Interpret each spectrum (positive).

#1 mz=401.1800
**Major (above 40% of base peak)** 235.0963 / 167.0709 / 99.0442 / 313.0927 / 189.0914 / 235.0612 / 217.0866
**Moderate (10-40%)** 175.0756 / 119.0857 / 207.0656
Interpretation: C19H29O9+; most likely C19H28O9 as [M+H]+. No structure assigned. A better scan would help confirm this. It comes off at 7.7 min.
Peak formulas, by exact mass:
99.0442: C5H7O2+
119.0857: C9H11+
167.0709: C9H11O3+
175.0756: C11H11O2+
189.0914: C12H13O2+
207.0656: C11H11O4+
217.0866: C13H13O3+
235.0963: C13H15O4+
313.0927: C14H17O8+

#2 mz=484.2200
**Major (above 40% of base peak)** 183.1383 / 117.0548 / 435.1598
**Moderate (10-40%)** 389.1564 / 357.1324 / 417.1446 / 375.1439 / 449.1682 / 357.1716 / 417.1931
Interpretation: C23H34NO10+; most likely C23H30O10 as [M+NH4]+. No structure assigned. A better scan would help confirm this. It comes off at 7.7 min.
Peak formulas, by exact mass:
117.0548: C5H9O3+
183.1383: C11H19O2+
375.1439: C20H23O7+

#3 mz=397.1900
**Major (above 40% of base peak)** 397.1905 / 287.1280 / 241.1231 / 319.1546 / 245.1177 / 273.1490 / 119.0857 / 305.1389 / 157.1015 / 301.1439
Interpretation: Likely calcium adduct ion: CaC16H36NO5Cl+. It comes off at 7.7 min.

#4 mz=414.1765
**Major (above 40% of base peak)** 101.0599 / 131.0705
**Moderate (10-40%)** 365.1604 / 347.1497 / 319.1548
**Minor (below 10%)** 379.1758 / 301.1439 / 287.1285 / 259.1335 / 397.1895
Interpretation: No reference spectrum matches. Candidate ion formulas, none certain: C19H28NO9+, score 0.79. If right, neutral C19H24O9, [M+NH4]+. Assuming C19H28NO9+: peaks explained: 319.1548 C18H23O5+, 301.1439 C18H21O4+, 287.1285 C17H19O4+, 259.1335 C16H19O3+, 131.0705 C6H11O3+, 101.0599 C5H9O2+. It comes off at 7.8 min.

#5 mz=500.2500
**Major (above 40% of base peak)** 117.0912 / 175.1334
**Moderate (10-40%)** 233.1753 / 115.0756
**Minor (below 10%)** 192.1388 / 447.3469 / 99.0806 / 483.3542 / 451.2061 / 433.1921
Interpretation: Tentative composition C24H38NO10+. A better scan would help confirm this. It comes off at 7.8 min.
Peak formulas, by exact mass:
99.0806: C6H11O+
115.0756: C6H11O2+
117.0912: C6H13O2+
175.1334: C9H19O3+
192.1388: C12H18NO+
233.1753: C12H25O4+

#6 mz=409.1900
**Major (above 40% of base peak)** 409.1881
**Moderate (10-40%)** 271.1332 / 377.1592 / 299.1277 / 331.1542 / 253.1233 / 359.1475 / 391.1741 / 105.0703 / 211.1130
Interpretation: Likely calcium adduct ion: CaC17H36NO5Cl+. It comes off at 7.8 min.

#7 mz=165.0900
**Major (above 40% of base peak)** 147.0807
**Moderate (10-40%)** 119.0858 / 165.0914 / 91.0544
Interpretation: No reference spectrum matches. No confident formula. Low-mass fragments fit 119.0858 C9H11+, 91.0544 C7H7+. It comes off at 7.8 min.

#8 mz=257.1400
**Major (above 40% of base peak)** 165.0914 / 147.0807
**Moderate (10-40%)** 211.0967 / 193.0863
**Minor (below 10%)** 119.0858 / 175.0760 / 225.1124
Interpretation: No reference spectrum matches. No confident formula. Low-mass fragments fit 165.0914 C10H13O2+, 119.0858 C9H11+. It comes off at 7.8 min.

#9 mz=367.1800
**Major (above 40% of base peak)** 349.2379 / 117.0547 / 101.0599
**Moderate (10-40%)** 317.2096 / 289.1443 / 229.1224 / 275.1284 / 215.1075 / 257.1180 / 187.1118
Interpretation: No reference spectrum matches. No confident formula. Low-mass fragments fit 117.0547 C5H9O3+, 101.0599 C5H9O2+. It comes off at 7.9 min.

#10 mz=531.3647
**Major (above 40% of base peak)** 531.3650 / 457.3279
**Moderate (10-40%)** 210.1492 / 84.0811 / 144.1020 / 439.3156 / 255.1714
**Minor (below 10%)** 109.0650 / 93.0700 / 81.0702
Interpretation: Tentative composition C27H51N2O8+. It comes off at 7.9 min.
Peak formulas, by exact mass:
81.0702: C6H9+
84.0811: C5H10N+
93.0700: C7H9+
109.0650: C7H9O+
144.1020: C7H14NO2+
210.1492: C12H20NO2+
255.1714: C13H23N2O3+
457.3279: C24H45N2O6+
531.3650: precursor

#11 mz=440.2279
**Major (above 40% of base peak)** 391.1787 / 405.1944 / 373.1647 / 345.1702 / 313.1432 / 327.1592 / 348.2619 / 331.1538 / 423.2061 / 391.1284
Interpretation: C22H34NO8+; most likely C22H30O8 as [M+NH4]+. No structure assigned. A better scan would help confirm this. It comes off at 7.9 min.
Peak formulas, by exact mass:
313.1432: C19H21O4+
327.1592: C20H23O4+
331.1538: C19H23O5+
345.1702: C20H25O5+
373.1647: C21H25O6+

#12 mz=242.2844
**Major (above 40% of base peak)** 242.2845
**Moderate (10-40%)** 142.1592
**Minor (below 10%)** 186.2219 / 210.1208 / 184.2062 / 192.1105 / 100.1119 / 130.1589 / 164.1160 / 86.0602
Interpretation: [M]+ of C16H36N; probably Tetrabutylammonium, CCCC[N+](CCCC)(CCCC)CCCC or a near isomer. Class: Organonitrogen compounds. It comes off at 7.9 min.
Peak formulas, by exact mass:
100.1119: C6H14N+
130.1589: C8H20N+
142.1592: C9H20N+
184.2062: C12H26N+
186.2219: C12H28N+
242.2845: precursor
Ranked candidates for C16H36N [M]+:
Tetrabutylammonium, CCCC[N+](CCCC)(CCCC)CCCC (42%)
none of these (58%)

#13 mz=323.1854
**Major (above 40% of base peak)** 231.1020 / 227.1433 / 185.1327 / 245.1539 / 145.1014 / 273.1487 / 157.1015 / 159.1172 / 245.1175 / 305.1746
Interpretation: C18H27O5+; most likely C18H26O5 as [M+H]+. No structure assigned. It comes off at 7.9 min.
Peak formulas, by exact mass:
145.1014: C11H13+
157.1015: C12H13+
159.1172: C12H15+
185.1327: C14H17+
227.1433: C16H19O+
245.1175: C15H17O3+
245.1539: C16H21O2+
273.1487: C17H21O3+
305.1746: C18H25O4+

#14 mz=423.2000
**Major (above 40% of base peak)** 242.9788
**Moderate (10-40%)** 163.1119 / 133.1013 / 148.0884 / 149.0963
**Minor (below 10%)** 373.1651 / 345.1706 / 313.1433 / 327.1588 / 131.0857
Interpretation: Tentative composition C20H32NaO8+. Another ion of the same compound would help confirm this. It comes off at 8.0 min.
Peak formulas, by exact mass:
131.0857: C10H11+
133.1013: C10H13+
148.0884: C10H12O+•
149.0963: C10H13O+
163.1119: C11H15O+
313.1433: C19H21O4+
327.1588: C20H23O4+
345.1706: C20H25O5+

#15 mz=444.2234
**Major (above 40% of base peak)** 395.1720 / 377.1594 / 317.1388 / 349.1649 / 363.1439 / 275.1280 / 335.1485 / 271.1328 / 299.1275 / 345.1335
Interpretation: C21H34NO9+; most likely C21H30O9 as [M+NH4]+. No structure assigned. It comes off at 8.0 min.
Peak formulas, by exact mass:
299.1275: C18H19O4+
317.1388: C18H21O5+
335.1485: C18H23O6+
345.1335: C19H21O6+
349.1649: C19H25O6+
363.1439: C19H23O7+
377.1594: C20H25O7+

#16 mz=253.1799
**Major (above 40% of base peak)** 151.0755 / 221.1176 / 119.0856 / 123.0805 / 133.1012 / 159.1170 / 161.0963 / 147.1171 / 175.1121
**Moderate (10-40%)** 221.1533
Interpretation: C15H25O3+; most likely C15H24O3 as [M+H]+. No structure assigned. It comes off at 8.0 min.
Peak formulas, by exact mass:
119.0856: C9H11+
123.0805: C8H11O+
133.1012: C10H13+
147.1171: C11H15+
151.0755: C9H11O2+
159.1170: C12H15+
175.1121: C12H15O+
221.1533: C14H21O2+

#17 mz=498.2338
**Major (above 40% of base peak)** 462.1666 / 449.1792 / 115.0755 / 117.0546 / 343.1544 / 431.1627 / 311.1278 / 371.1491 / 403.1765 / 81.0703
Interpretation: Tentative composition C24H36NO10+. It comes off at 8.0 min.
Peak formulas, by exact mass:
81.0703: C6H9+
115.0755: C6H11O2+
117.0546: C5H9O3+
371.1491: C21H23O6+
403.1765: C22H27O7+

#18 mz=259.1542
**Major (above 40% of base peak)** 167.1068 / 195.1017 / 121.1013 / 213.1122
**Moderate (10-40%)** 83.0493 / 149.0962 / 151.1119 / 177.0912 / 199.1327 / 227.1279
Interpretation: [M+H]+ of C13H22O5; a weak lead is dimethyl 4-oxoundecanedioate, COC(=O)CCCCCCC(=O)CCC(=O)OC or something close to it. It comes off at 8.1 min.
Peak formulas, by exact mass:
83.0493: C5H7O+
121.1013: C9H13+
149.0962: C10H13O+
151.1119: C10H15O+
167.1068: C10H15O2+
177.0912: C11H13O2+
195.1017: C11H15O3+
199.1327: C11H19O3+
213.1122: C11H17O4+
227.1279: C12H19O4+
Ranked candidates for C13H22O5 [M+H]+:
dimethyl 4-oxoundecanedioate, COC(=O)CCCCCCC(=O)CCC(=O)OC (14%)
none of these (86%)

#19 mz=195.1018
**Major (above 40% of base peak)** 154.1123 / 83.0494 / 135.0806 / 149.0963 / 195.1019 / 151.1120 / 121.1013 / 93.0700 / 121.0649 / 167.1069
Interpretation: Ion formula C11H15O3+; adduct and structure open. It comes off at 8.1 min.
Peak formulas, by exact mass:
83.0494: C5H7O+
93.0700: C7H9+
121.0649: C8H9O+
121.1013: C9H13+
135.0806: C9H11O+
149.0963: C10H13O+
151.1120: C10H15O+
167.1069: C10H15O2+
195.1019: precursor

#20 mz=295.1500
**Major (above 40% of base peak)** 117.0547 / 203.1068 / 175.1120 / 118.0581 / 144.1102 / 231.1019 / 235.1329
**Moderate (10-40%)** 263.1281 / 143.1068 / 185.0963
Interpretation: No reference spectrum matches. No confident formula. Low-mass fragments fit 143.1068 C8H15O2+, 117.0547 C5H9O3+. It comes off at 8.1 min.

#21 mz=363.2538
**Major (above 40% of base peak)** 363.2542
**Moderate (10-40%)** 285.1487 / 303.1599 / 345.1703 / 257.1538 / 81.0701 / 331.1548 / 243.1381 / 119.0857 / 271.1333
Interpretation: Tentative composition C22H35O4+. It comes off at 8.2 min.
Peak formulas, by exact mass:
81.0701: C6H9+
119.0857: C9H11+
363.2542: precursor
Ranked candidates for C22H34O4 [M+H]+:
asperdiol acetate, C=C(C)C1CCC(C)=CCCC2(C)OC2CCC(COC(C)=O)=CC1O (13%)
Epoxypholamin D, (rel)-, C=C1C(O)C(O)C2(CC3C(C)=CCC4C(C)(C)CCCC34C)OC2C1O (5%)
none of these (82%)

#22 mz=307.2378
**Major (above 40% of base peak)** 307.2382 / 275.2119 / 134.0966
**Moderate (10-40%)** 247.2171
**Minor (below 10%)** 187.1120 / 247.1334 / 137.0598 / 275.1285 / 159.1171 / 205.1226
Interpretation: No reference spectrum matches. Candidate ion formulas, none certain: C18H31N2O2+, score 0.12. Precursor loses CH4O to 275.2119, C2H4O2 to 247.2171. Low-mass fragments fit 159.1171 C12H15+, 137.0598 C8H9O2+, 134.0966 C9H12N+. It comes off at 8.2 min.

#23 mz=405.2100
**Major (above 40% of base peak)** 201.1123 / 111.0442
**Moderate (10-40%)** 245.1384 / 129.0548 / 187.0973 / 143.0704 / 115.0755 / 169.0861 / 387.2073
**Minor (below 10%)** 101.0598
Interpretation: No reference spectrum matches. No confident formula. Low-mass fragments fit 143.0704 C7H11O3+, 129.0548 C6H9O3+, 115.0755 C6H11O2+, 111.0442 C6H7O2+, 101.0598 C5H9O2+. It comes off at 8.2 min.

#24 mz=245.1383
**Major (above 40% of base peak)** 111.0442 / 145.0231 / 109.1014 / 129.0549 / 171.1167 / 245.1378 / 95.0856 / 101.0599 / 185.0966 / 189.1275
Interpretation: Tentative composition C12H21O5+. A better scan would help confirm this. It comes off at 8.2 min.
Peak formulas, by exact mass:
95.0856: C7H11+
101.0599: C5H9O2+
109.1014: C8H13+
111.0442: C6H7O2+
129.0549: C6H9O3+
245.1378: precursor

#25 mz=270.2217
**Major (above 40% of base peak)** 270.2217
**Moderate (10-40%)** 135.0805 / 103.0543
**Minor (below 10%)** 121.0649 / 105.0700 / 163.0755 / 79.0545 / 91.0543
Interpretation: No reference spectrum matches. No confident formula. Low-mass fragments fit 105.0700 C8H9+, 103.0543 C8H7+, 91.0543 C7H7+, 79.0545 C6H7+. It comes off at 8.3 min.

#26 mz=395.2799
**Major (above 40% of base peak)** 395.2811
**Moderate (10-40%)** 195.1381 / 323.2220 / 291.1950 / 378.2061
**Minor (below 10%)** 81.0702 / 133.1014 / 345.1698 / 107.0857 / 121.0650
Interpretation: C23H39O5+; most likely C23H38O5 as [M+H]+. No structure assigned. It comes off at 8.3 min.
Peak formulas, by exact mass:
81.0702: C6H9+
107.0857: C8H11+
121.0650: C8H9O+
133.1014: C10H13+
195.1381: C12H19O2+
291.1950: C18H27O3+
323.2220: C19H31O4+
395.2811: precursor

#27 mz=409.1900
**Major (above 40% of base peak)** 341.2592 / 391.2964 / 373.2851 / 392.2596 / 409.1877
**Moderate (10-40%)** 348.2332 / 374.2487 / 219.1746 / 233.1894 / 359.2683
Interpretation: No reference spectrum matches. No confident formula. It comes off at 8.3 min.

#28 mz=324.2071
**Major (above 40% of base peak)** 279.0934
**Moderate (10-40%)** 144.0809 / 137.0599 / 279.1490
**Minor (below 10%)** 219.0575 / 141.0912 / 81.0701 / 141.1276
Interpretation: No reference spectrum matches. No confident formula. Precursor loses C2H7N to 279.1490. Low-mass fragments fit 144.0809 C10H10N+, 81.0701 C6H9+. It comes off at 8.4 min.

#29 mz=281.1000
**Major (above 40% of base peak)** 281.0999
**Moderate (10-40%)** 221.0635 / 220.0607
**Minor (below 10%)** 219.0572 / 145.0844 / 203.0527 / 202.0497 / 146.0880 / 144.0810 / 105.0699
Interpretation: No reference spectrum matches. No confident formula. Precursor loses C6H6 to 203.0527. Low-mass fragments fit 144.0810 C10H10N+, 105.0699 C8H9+. It comes off at 8.4 min.

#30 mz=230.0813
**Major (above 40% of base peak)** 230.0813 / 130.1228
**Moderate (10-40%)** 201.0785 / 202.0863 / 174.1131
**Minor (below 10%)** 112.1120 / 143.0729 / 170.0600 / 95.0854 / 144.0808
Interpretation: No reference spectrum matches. No confident formula. Precursor loses CO to 202.0863. Low-mass fragments fit 144.0808 C10H10N+. It comes off at 8.4 min.

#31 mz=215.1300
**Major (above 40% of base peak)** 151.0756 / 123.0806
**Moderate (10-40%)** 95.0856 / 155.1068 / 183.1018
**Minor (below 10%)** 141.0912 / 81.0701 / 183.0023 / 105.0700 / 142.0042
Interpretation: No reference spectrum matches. No confident formula. Low-mass fragments fit 95.0856 C7H11+, 81.0701 C6H9+. It comes off at 8.4 min.

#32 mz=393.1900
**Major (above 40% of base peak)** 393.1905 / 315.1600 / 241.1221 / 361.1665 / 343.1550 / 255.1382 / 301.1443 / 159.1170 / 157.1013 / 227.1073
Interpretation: C21H29O7+; most likely C21H28O7 as [M+H]+. No structure assigned. It comes off at 8.4 min.
Peak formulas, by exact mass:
157.1013: C12H13+
159.1170: C12H15+
227.1073: C15H15O2+
241.1221: C16H17O2+
255.1382: C17H19O2+
301.1443: C18H21O4+
315.1600: C19H23O4+
343.1550: C20H23O5+
393.1905: precursor

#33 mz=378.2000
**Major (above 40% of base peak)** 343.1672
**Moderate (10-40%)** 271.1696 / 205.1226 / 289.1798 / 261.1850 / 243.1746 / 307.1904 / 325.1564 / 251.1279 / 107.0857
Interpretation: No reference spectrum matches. No confident formula. Low-mass fragments fit 107.0857 C8H11+. It comes off at 8.4 min.

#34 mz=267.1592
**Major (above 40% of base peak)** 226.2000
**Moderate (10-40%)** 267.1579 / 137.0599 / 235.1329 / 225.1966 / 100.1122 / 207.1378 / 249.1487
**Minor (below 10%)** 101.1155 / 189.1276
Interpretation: Ion formula C15H23O4+; adduct and structure open. It comes off at 8.5 min.

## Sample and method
Source given for the study: environmental samples
Acquired on: Q Exactive
Material: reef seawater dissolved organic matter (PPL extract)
Extract: solid-phase extraction (PPL)
Setting: coral reef, Moorea
Project: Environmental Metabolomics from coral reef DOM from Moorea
